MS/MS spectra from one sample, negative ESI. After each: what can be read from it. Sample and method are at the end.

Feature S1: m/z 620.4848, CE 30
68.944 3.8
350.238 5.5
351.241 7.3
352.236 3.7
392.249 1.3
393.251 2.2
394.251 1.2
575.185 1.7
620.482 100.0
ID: Ion formula probably C34H68NO6S-. What was isolated is the M+2 isotope of that ion. Elutes at 7.1 min.

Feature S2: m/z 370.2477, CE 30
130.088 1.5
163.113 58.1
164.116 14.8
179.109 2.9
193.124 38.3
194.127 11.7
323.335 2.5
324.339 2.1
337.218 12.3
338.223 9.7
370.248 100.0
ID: Ion C24H33O3-, likely [M-H]- of C24H34O3; structure open. What was isolated is the M+1 isotope of that ion. (p = 0.92). Elutes at 7.1 min.

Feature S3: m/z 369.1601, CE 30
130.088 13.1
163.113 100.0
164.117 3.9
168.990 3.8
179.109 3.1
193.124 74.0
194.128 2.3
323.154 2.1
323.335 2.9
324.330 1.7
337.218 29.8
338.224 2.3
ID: Not annotated. The spectrum may be mixed. Elutes at 7.1 min.

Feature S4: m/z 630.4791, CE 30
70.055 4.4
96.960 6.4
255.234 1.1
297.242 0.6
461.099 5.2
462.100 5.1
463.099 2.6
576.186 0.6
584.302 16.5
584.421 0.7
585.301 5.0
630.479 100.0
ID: Ion formula probably C35H68NO6S-. Elutes at 7.1 min.

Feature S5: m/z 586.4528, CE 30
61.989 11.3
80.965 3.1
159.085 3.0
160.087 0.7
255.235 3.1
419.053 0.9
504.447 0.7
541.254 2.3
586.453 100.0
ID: Ion formula probably C33H64NO5S-. (p = 0.86). Elutes at 7.1 min.
Peak formulas, by exact mass: 80.965 = HO3S- | 159.085 = C8H15OS- | 255.235 = C16H31O2- | 504.447 = C29H62NO3S- (loss of C4H2O2) | 586.453 = C33H64NO5S- precursor

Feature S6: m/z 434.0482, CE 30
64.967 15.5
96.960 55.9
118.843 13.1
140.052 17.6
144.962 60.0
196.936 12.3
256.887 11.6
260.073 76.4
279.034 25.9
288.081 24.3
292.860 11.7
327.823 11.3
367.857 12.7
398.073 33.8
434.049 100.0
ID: [M-H]- of C23H15Cl2N3O2; a weak lead is O=C(Nc1ccccc1)c1cc2ccccc2c(N=Nc2cc(Cl)ccc2Cl)c1O or something close to it. (p = 0.51). Elutes at 7.1 min.
Peak formulas, by exact mass: 140.052 = C10H6N- | 144.962 = C6H3Cl2- | 260.073 = C17H10NO2- (loss of C6H4Cl2N2) | 279.034 = C16H8ClN2O- (loss of C7H6ClNO) | 398.073 = C23H13ClN3O2- (loss of HCl) | 434.049 = C23H14Cl2N3O2- precursor
Candidates for C23H15Cl2N3O2 [M-H]-, with the chance of each: O=C(Nc1ccccc1)c1cc2ccccc2c(N=Nc2cc(Cl)ccc2Cl)c1O, p=0.41 | O=C(Nc1ccccc1)c1cc2ccccc2c(N=Nc2ccc(Cl)cc2Cl)c1O (in silico), p=0.04 | not listed, p=0.55

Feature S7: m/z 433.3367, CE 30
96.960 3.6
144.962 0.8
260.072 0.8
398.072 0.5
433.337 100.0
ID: Ion formula probably C24H49O4S-. (p = 0.56). Elutes at 7.1 min.
Peak formulas, by exact mass: 96.960 = HO4S- | 433.337 = C24H49O4S- precursor
Candidates for C24H50O4S [M-H]-, with the chance of each: tetracosyl hydrogen sulfate, CCCCCCCCCCCCCCCCCCCCCCCCOS(=O)(=O)O, p=0.30 | not listed, p=0.70

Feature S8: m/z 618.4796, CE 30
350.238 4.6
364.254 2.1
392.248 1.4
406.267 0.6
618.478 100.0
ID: Ion C34H68NO6S-, likely [M-H]- of C34H69NO6S; structure open. (p = 0.77). Elutes at 7.1 min.
Peak formulas, by exact mass: 350.238 = C17H36NO4S- | 364.254 = C18H38NO4S- | 392.248 = C19H38NO5S- | 618.478 = C34H68NO6S- precursor
Candidates for C34H69NO6S [M-H]-, with the chance of each: Sulfobacin A, CC(C)CCCCCCCCCCCC(O)CC(=O)NC(CS(=O)(=O)O)C(O)CCCCCCCCCCCC(C)C, p=0.49 | not listed, p=0.51

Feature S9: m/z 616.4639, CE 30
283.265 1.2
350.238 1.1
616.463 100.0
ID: Ion C34H66NO6S-, likely [M-H]- of C34H67NO6S; structure open. Class: Fatty Acyls. This scan alone may not settle the call. (p = 0.76). Elutes at 7.2 min.
Peak formulas, by exact mass: 283.265 = C18H35O2- | 350.238 = C17H36NO4S- | 616.463 = C34H66NO6S- precursor
Candidates for C34H67NO6S [M-H]-, with the chance of each: Flavocristamide A, CC(C)CCCCCCCCCC=CC(O)C(CS(=O)(=O)O)NC(=O)CC(O)CCCCCCCCCCCC(C)C, p=0.35 | CCCCCCCCCCCCC=CC(O)C(CS(=O)(=O)O)NC(=O)C(O)CCCCCCCCCCCCCCC, p=0.05 | not listed, p=0.60

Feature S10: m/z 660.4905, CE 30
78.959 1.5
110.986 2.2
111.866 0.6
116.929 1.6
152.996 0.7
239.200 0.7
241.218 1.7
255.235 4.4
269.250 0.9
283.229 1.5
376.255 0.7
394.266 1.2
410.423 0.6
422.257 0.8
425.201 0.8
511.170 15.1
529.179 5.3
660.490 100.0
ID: Ion formula probably C36H70NO7S-. This ion alone may not settle the call. Elutes at 7.2 min.

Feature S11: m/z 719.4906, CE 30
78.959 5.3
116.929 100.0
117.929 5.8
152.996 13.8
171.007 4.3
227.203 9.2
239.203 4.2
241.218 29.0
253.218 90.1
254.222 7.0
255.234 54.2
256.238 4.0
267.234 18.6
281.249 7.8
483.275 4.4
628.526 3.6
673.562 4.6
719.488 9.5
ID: The ion is C38H72O10P-. (p = 1.00) The spectrum may be mixed. Elutes at 7.2 min.
Peak formulas, by exact mass: 78.959 = O3P- | 152.996 = C3H6O5P- | 171.007 = C3H8O6P- | 227.203 = C14H27O2- | 239.203 = C15H27O2- | 241.218 = C15H29O2- | 253.218 = C16H29O2- | 255.234 = C16H31O2- | 267.234 = C17H31O2- | 281.249 = C18H33O2- | 483.275 = C22H44O9P- | 719.488 = C38H72O10P- precursor

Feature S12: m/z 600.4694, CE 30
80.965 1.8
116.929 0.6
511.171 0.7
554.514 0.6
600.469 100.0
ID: The ion is C34H66NO5S-. This scan alone may not settle the call. Elutes at 7.2 min.

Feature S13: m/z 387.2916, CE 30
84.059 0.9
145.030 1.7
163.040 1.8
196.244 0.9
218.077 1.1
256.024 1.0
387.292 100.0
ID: Ion C25H39O3-, likely [M-H]- of C25H40O3; structure open. (p = 0.74). Elutes at 7.2 min.
Peak formulas, by exact mass: 145.030 = C9H5O2- | 163.040 = C9H7O3- | 387.292 = C25H39O3- precursor
Candidates for C25H40O3 [M-H]-, with the chance of each: Hexadecyl 3-(4-hydroxyphenyl)prop-2-enoate, CCCCCCCCCCCCCCCCOC(=O)C=Cc1ccc(O)cc1, p=0.42 | not listed, p=0.58

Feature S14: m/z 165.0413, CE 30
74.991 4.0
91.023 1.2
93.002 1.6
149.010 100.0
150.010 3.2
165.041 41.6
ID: Candidate ion formulas, none certain: C6H13OS2- (81% of fragment height). Top candidate: [M-H]- of C6H14OS2. Assuming C6H13OS2-: fragments: 149.010 C5H9OS2-, 74.991 C2H3OS-. Elutes at 7.2 min.

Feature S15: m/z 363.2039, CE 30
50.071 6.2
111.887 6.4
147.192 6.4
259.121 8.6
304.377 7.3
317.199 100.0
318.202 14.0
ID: Ion formula probably C17H31O8-. This scan alone may not settle the call. (p = 0.90). Elutes at 7.3 min.
Peak formulas, by exact mass: 317.199 = C16H29O6- (loss of CH2O2)

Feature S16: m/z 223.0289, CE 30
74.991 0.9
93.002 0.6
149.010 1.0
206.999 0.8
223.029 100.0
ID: Ion formula probably C7H11O6S-. This scan alone may not settle the call. (p = 0.84). Elutes at 7.3 min.
Peak formulas, by exact mass: 74.991 = C2H3OS- (loss of C5H8O5) | 93.002 = C2H5O2S- (loss of C5H6O4) | 149.010 = C4H5O6- (loss of C3H6S) | 206.999 = C6H7O6S- (loss of CH4) | 223.029 = C7H11O6S- precursor

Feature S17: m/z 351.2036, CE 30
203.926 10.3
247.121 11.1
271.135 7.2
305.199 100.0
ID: Ion formula probably C16H31O8-. (p = 0.64). Elutes at 7.3 min.
Peak formulas, by exact mass: 247.121 = C11H19O6- (loss of C5H12O2) | 305.199 = C15H29O6- (loss of CH2O2)

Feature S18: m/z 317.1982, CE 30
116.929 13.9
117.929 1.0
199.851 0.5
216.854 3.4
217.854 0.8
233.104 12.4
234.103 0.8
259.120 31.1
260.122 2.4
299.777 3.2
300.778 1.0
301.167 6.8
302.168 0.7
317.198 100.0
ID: Ion formula probably C16H29O6-. This ion alone may not settle the call. (p = 0.71). Elutes at 7.3 min.
Peak formulas, by exact mass: 233.104 = C10H17O6- (loss of C6H12) | 259.120 = C12H19O6- (loss of C4H10) | 301.167 = C15H25O6- (loss of CH4) | 317.198 = C16H29O6- precursor

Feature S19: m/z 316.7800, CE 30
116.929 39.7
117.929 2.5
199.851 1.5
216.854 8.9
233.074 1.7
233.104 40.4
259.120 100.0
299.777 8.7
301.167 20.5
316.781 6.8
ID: Likely inorganic or metal-containing ion. This scan alone may not settle the call. (p = 0.78) The spectrum may be mixed. Elutes at 7.3 min.

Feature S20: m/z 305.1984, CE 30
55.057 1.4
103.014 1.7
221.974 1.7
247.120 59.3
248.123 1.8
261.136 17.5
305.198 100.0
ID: Ion C15H29O6-, likely [M-H]- of C15H30O6; structure open. This ion alone may not settle the call. (p = 0.72). Elutes at 7.3 min.
Peak formulas, by exact mass: 247.120 = C11H19O6- (loss of C4H10) | 261.136 = C12H21O6- (loss of C3H8) | 305.198 = C15H29O6- precursor

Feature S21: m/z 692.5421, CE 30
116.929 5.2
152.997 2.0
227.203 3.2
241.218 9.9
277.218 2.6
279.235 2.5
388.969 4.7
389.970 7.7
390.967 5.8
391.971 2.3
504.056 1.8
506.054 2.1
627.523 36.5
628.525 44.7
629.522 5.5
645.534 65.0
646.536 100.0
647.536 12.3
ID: Likely inorganic or metal-containing ion. (p = 0.80). Elutes at 7.3 min.

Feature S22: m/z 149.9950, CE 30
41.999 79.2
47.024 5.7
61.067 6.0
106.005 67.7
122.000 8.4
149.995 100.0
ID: Ion C5N3O3-, likely [M-H]- of C5HN3O3; structure open. Elutes at 7.3 min.

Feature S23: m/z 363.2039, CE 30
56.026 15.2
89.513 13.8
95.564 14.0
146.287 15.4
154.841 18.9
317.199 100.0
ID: The ion is C17H31O8-. This scan alone may not settle the call. (p = 0.95). Elutes at 7.3 min.
Peak formulas, by exact mass: 317.199 = C16H29O6- (loss of CH2O2)

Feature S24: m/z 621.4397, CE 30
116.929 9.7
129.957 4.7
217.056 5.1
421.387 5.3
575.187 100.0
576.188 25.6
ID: Ion formula probably C36H61O8-. Some main peaks are unassigned, so the spectrum may be mixed. Elutes at 7.4 min.

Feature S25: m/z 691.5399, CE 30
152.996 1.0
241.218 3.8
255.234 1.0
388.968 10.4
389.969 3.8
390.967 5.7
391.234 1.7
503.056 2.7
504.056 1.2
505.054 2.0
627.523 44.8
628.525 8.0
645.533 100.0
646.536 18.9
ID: Likely inorganic or metal-containing ion. (p = 0.80). Elutes at 7.4 min.

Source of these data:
Acquired on: Thermo Orbitrap Exploris 120
Sample: treatment: thermophilic isolate inoculated, 55 C for 48 hours; method: negative ion mode; group: thermophile; strain: isolate FR1; material: sterilized milk culture; chromatography: Reversed phase; ACQUITY UPLC HSS T3 (150 x 2.1mm,1.8um)
Dataset: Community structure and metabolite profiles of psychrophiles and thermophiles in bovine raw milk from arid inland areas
